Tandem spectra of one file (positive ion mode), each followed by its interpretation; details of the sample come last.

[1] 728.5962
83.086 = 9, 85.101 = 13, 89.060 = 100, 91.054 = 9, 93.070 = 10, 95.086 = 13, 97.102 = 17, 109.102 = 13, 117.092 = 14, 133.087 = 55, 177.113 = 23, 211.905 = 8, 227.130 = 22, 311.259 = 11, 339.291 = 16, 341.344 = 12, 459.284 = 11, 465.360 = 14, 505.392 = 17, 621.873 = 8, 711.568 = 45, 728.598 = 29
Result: Precursor loses NH3 to 711.568. By mass alone: 109.102 C8H13+, 97.102 C7H13+, 95.086 C7H11+, 93.070 C7H9+, 91.054 C7H7+, 89.060 C4H9O2+, 85.101 C6H13+, 83.086 C6H11+. The spectrum may be mixed. Eluted at 223 s. Energy setting: 35.

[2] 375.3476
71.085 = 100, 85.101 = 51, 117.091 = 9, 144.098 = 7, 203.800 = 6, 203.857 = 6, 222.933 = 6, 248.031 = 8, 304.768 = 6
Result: Ion formula probably C22H47O4+. A better scan would help confirm this. Eluted at 224 s. Energy setting: 35.
Peaks: 117.091 C6H13O2+; 85.101 C6H13+; 71.085 C5H11+

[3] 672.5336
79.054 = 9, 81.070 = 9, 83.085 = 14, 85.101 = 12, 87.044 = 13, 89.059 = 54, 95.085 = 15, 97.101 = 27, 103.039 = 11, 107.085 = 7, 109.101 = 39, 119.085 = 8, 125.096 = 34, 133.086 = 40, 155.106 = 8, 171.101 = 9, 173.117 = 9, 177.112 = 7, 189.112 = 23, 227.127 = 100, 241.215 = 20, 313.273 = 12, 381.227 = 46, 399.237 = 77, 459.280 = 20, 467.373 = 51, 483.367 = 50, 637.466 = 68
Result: By mass alone: 173.117 C9H17O3+, 171.101 C9H15O3+, 155.106 C9H15O2+, 125.096 C8H13O+, 119.085 C9H11+, 109.101 C8H13+, 107.085 C8H11+, 103.039 C4H7O3+, 97.101 C7H13+, 95.085 C7H11+, 89.059 C4H9O2+, 87.044 C4H7O2+, 85.101 C6H13+, 83.085 C6H11+, 81.070 C6H9+, 79.054 C6H7+. Eluted at 224 s. Energy setting: 35.

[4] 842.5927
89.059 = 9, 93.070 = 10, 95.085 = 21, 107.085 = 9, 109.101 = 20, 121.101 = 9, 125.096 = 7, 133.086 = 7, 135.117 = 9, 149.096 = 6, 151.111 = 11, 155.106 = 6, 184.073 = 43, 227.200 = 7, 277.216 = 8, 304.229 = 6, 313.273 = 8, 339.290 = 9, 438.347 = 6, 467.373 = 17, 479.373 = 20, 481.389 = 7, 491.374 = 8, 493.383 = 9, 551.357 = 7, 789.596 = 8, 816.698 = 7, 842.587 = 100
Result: Likely formula C46H84NO10P ([M+H]+, ion C46H85NO10P+). A better scan would help confirm this. Eluted at 224 s. Energy setting: 35.
Peaks: 842.587 C46H85NO10P+ (precursor); 491.374 C30H51O5+; 481.389 C29H53O5+; 479.373 C29H51O5+; 467.373 C28H51O5+; 339.290 C21H39O3+; 313.273 C19H37O3+; 277.216 C18H29O2+; 227.200 C14H27O2+; 184.073 C5H15NO4P+; 155.106 C9H15O2+; 151.111 C10H15O+; 149.096 C10H13O+; 125.096 C8H13O+; 109.101 C8H13+; 107.085 C8H11+; 95.085 C7H11+; 93.070 C7H9+

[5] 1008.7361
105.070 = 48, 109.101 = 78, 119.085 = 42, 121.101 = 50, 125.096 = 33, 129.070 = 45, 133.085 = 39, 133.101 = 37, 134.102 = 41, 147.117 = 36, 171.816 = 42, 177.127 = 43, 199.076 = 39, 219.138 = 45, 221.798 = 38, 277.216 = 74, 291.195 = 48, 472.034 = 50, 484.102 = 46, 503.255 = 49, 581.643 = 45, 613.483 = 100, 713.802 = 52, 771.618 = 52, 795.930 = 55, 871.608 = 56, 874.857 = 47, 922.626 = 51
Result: By mass alone: 147.117 C11H15+, 129.070 C10H9+, 125.096 C8H13O+, 119.085 C9H11+, 109.101 C8H13+, 105.070 C8H9+. Eluted at 224 s. Energy setting: 35.

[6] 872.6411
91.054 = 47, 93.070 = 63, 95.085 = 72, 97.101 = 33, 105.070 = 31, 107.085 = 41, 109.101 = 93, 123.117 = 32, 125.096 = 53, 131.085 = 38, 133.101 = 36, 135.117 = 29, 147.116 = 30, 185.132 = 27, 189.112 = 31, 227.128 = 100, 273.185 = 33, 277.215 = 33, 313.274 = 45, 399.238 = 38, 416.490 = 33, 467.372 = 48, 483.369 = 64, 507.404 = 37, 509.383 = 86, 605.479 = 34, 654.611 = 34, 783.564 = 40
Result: Ion formula probably C48H91NO10P+. A better scan would help confirm this. Eluted at 225 s. Energy setting: 35.
Peaks: 783.564 C48H80O6P+ loss of H11NO4; 605.479 C37H65O6+; 509.383 C30H53O6+; 507.404 C31H55O5+; 483.369 C28H51O6+; 467.372 C28H51O5+; 399.238 C21H35O7+; 313.274 C19H37O3+; 277.215 C18H29O2+; 273.185 C18H25O2+; 227.128 C12H19O4+; 189.112 C9H17O4+; 185.132 C14H17+; 147.116 C11H15+; 131.085 C10H11+; 125.096 C8H13O+; 123.117 C9H15+; 109.101 C8H13+; 107.085 C8H11+; 105.070 C8H9+; 97.101 C7H13+; 95.085 C7H11+; 93.070 C7H9+; 91.054 C7H7+

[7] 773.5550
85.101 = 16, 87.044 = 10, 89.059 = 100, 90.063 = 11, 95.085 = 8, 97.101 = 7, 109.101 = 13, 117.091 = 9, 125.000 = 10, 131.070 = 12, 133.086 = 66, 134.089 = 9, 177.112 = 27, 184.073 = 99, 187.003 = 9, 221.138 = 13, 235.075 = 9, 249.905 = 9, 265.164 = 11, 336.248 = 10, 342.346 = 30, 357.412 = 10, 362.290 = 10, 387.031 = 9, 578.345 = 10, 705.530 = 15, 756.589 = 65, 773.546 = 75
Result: Tentatively the lipid PC 34:3;O (C42H78NO9P, [M+H]+). The selected precursor is its M+1 isotope peak. The spectrum may be mixed. Eluted at 225 s. Energy setting: 35.

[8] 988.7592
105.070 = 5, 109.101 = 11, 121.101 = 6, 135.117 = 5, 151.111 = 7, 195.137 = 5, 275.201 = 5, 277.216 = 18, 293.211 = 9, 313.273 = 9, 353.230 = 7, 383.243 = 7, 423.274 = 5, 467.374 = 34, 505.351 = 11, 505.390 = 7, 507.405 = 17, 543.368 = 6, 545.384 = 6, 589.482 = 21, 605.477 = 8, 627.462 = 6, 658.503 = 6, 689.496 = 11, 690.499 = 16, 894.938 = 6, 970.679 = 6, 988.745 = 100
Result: By mass alone: 151.111 C10H15O+, 109.101 C8H13+, 105.070 C8H9+. Eluted at 226 s. Energy setting: 35.

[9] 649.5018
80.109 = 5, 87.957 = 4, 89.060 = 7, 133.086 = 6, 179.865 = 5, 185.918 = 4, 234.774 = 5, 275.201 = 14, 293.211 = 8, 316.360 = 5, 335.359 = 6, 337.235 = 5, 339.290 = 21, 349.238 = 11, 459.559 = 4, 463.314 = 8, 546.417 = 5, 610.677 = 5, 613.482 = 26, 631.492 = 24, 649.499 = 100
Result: Ion formula probably C39H69O7+. A better scan would help confirm this. Eluted at 226 s. Energy setting: 35.
Ranked candidates for C39H68O7 [M+H]+: Uvaricin, CCCCCCCCCCC(OC(C)=O)C1CCC(C2CCC(C(O)CCCCCCCCCCCCC3=CC(C)OC3=O)O2)O1: 0.14; CCCCCCCCCCCCC=CCCC(O)C1CCC(C2CCC(CCCCCCC(O)CC3=CC(C)OC3=O)O2)OCO1: 0.03; none of these: 0.83
Peaks: 649.499 C39H69O7+ (precursor); 631.492 C39H67O6+ loss of H2O; 613.482 C39H65O5+ loss of 2 H2O; 349.238 C21H33O4+; 339.290 C21H39O3+; 337.235 C20H33O4+; 293.211 C18H29O3+; 275.201 C18H27O2+

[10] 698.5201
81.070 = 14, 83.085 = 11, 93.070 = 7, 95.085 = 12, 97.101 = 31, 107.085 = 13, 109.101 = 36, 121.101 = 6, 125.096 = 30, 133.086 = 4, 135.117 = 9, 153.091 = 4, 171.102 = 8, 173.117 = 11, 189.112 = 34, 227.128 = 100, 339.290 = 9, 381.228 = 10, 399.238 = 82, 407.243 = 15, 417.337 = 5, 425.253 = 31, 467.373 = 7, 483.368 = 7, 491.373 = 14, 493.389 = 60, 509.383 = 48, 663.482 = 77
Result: Ion formula probably C39H72NO9+. Eluted at 226 s. Energy setting: 35.
Peaks: 663.482 C39H67O8+ loss of H2O + NH3; 509.383 C30H53O6+; 493.389 C30H53O5+; 491.373 C30H51O5+; 483.368 C28H51O6+; 467.373 C28H51O5+; 425.253 C23H37O7+; 417.337 C27H45O3+; 399.238 C21H35O7+; 381.228 C21H33O6+; 339.290 C21H39O3+; 227.128 C12H19O4+; 189.112 C9H17O4+; 173.117 C9H17O3+; 171.102 C9H15O3+; 153.091 C9H13O2+; 125.096 C8H13O+; 109.101 C8H13+; 107.085 C8H11+; 97.101 C7H13+; 95.085 C7H11+; 93.070 C7H9+; 83.085 C6H11+; 81.070 C6H9+

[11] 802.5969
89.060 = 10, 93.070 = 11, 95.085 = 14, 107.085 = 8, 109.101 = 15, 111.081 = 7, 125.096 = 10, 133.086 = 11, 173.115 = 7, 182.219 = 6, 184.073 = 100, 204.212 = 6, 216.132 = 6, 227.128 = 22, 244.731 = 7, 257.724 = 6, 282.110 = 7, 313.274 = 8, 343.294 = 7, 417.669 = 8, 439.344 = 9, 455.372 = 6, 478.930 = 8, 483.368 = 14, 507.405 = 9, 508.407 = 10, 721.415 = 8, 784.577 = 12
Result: By mass alone: 125.096 C8H13O+, 111.081 C7H11O+, 109.101 C8H13+, 107.085 C8H11+, 95.085 C7H11+, 93.070 C7H9+, 89.060 C4H9O2+. Eluted at 226 s. Energy setting: 35.

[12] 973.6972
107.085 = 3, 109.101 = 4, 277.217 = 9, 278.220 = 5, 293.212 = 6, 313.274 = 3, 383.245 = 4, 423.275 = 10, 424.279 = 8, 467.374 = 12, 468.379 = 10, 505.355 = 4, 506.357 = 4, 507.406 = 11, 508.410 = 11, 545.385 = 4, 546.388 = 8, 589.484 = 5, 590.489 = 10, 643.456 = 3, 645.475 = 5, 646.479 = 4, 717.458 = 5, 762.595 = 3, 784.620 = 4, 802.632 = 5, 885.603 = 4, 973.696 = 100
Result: By mass alone: 109.101 C8H13+, 107.085 C8H11+. The spectrum may be mixed. Eluted at 226 s. Energy setting: 35.

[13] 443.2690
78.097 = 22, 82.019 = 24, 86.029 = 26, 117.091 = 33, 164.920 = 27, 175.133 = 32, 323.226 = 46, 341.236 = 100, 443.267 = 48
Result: By mass alone: 117.091 C6H13O2+. Tentative formulas, best first: C20H45O6P2+ (59% of fragment height). Eluted at 226 s. Energy setting: 35.

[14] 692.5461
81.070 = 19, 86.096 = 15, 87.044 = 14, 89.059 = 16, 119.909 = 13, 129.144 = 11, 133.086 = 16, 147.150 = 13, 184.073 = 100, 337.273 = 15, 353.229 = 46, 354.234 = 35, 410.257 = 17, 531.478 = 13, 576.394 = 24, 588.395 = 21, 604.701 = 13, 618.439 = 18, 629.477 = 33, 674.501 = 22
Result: By mass alone: 89.059 C4H9O2+, 87.044 C4H7O2+, 86.096 C5H12N+, 81.070 C6H9+. Eluted at 227 s. Energy setting: 35.

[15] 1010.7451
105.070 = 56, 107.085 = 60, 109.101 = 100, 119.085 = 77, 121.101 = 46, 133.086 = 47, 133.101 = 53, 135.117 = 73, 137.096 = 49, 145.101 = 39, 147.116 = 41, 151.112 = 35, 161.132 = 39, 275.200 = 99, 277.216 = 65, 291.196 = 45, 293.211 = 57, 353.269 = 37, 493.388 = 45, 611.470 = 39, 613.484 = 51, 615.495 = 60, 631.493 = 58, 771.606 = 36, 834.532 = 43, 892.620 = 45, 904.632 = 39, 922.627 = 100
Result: By mass alone: 161.132 C12H17+, 151.112 C10H15O+, 147.116 C11H15+, 145.101 C11H13+, 137.096 C9H13O+, 119.085 C9H11+, 109.101 C8H13+, 107.085 C8H11+, 105.070 C8H9+. Eluted at 227 s. Energy setting: 35.

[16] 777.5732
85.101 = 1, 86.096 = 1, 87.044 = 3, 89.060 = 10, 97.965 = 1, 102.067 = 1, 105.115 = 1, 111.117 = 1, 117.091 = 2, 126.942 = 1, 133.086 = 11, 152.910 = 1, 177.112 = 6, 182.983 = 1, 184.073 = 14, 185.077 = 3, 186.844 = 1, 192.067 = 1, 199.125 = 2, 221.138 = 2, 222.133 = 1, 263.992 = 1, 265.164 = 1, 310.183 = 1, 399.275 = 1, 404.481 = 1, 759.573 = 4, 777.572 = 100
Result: By mass alone: 117.091 C6H13O2+, 111.117 C8H15+, 89.060 C4H9O2+, 87.044 C4H7O2+, 86.096 C5H12N+, 85.101 C6H13+. The spectrum may be mixed. Eluted at 228 s. Energy setting: 35.

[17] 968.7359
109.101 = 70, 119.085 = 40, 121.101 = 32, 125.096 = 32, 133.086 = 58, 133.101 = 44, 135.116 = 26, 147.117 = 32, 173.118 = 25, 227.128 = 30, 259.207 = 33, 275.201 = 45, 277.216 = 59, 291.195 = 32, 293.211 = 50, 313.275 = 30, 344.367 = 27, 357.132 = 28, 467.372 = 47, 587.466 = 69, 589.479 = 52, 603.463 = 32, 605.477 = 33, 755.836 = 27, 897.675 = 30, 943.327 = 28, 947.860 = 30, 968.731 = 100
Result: By mass alone: 173.118 C9H17O3+, 147.117 C11H15+, 125.096 C8H13O+, 119.085 C9H11+, 109.101 C8H13+. Eluted at 228 s. Energy setting: 35.

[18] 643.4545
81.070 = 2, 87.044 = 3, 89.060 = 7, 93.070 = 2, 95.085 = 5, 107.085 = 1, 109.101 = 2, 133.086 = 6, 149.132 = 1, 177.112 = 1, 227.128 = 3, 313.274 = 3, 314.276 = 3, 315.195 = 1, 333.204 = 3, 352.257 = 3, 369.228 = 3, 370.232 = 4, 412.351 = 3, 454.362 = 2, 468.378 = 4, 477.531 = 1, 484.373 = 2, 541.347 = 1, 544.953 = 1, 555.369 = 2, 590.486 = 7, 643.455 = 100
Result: Ion formula probably C37H64NaO7+. The spectrum may be mixed. Eluted at 228 s. Energy setting: 35.
Ranked candidates for C37H64O7 [M+Na]+: CCCCCCCCCCC(OC(C)=O)C1CCC(C2CCC(C(O)CCCCCCCCCCC3=CC(C)OC3=O)O2)O1: 0.08; guanacone, CCCCCCCCCCC(O)C1CCC(C2CCC(C(O)CCCCC(=O)CCCCCCCC3=CC(C)OC3=O)O2)O1: 0.05; CCCCCCCCCCC(O)C1CCC(C2CCC(C(O)CCCCCCCCCCC(=O)CC3=CC(C)OC3=O)O2)O1: 0.04; Mosinone A, CCCCCCCCCCC=CCCC(O)C1CCC(C(O)CCCCCC(=O)CCCCC2CC(CC(C)=O)C(=O)O2)O1: 0.03; none of these: 0.80
Peaks: 643.455 C37H64NaO7+ (precursor); 541.347 C31H50NaO6+; 315.195 C20H27O3+; 313.274 C19H37O3+; 227.128 C12H19O4+; 149.132 C11H17+; 109.101 C8H13+; 107.085 C8H11+; 95.085 C7H11+; 93.070 C7H9+; 87.044 C4H7O2+; 81.070 C6H9+

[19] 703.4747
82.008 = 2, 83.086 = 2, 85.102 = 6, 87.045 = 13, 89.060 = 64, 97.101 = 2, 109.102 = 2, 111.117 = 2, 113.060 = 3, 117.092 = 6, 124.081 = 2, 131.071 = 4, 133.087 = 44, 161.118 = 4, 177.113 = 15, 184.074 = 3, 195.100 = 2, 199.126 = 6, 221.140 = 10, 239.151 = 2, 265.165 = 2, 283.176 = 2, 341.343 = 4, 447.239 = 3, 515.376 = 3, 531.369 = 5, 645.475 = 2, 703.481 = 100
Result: By mass alone: 131.071 C6H11O3+, 89.060 C4H9O2+, 87.045 C4H7O2+, 85.102 C6H13+. The spectrum may be mixed. Eluted at 228 s. Energy setting: 35.

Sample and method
Source: Homo sapiens
Acquired on: Obitrap ID-X Tribrid
Study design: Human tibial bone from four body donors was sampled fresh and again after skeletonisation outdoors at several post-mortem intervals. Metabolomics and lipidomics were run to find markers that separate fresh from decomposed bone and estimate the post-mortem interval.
Material: tibial bone
Clinical group: deceased body donor
Time: 872 days post-mortem
Method: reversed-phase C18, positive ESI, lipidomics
Decomposition stage: Skeletonised
Title: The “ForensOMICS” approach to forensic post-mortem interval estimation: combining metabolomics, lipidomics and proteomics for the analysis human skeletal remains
